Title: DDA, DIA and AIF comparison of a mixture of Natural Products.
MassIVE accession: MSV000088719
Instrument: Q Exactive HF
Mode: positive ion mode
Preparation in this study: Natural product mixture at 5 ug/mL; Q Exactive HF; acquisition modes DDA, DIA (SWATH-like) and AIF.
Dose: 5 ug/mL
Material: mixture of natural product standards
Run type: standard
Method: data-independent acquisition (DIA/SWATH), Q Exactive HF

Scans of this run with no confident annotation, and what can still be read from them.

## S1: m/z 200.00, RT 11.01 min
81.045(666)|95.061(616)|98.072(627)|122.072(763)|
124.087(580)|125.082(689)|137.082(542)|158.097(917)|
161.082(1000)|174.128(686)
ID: Unknown.

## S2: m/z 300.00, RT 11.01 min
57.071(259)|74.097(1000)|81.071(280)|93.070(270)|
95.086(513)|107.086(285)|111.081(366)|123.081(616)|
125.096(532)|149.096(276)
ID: Low-mass fragments fit 95.086 C7H11+, 93.070 C7H9+, 81.071 C6H9+, 74.097 C4H12N+.

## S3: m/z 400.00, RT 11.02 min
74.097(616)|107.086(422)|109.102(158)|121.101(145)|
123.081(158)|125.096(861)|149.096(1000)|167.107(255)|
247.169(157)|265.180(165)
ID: Reads as siloxane background ion. A better scan would help confirm this.
